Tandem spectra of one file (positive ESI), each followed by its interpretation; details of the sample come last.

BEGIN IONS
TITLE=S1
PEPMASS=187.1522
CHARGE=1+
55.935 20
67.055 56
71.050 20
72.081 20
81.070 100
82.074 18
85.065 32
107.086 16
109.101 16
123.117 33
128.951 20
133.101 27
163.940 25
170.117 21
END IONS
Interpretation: Composition C10H20NO2+; not identified further. What was isolated is the M+1 isotope of that ion. Retention 3.0 min.

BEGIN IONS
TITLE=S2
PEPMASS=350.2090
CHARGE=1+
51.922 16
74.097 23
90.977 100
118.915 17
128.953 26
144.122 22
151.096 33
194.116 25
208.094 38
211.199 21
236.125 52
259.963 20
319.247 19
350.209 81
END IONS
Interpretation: Composition C18H33KNO3+; not identified further. This ion alone may not settle the call. Retention 4.4 min.

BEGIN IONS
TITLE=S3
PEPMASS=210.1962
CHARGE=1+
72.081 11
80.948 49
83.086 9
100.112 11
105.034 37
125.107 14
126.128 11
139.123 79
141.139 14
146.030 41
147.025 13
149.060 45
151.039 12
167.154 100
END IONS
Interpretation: Best ion formula, uncertain: C12H24N3+. The call may need more than this one scan. Retention 4.9 min.
Fragment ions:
- 167.154 = C10H19N2+ loss of C2H5N
- 141.139 = C8H17N2+ loss of C4H7N
- 139.123 = C8H15N2+ loss of C4H9N
- 126.128 = C8H16N+ loss of C4H8N2
- 125.107 = C7H13N2+ loss of C5H11N
- 100.112 = C6H14N+
- 83.086 = C6H11+
- 72.081 = C4H10N+

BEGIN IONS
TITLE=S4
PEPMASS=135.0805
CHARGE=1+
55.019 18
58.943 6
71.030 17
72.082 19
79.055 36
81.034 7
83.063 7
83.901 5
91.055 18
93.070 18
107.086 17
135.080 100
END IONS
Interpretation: Composition C9H11O+; not identified further. This scan alone may not settle the call. Retention 5.9 min.
Fragment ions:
- 135.080 = C9H11O+ precursor
- 107.086 = C8H11+ loss of CO
- 93.070 = C7H9+ loss of C2H2O
- 91.055 = C7H7+ loss of C2H4O
- 81.034 = C5H5O+ loss of C4H6
- 79.055 = C6H7+ loss of C3H4O
- 55.019 = C3H3O+ loss of C6H8

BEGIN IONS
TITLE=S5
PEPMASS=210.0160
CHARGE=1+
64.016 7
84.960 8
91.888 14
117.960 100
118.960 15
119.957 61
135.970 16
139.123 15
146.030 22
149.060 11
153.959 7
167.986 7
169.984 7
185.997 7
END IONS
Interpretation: No annotation. Retention 8.3 min.

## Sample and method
MS platform: Q Exactive
Study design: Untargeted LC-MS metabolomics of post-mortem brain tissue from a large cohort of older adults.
Run type: blank
Project: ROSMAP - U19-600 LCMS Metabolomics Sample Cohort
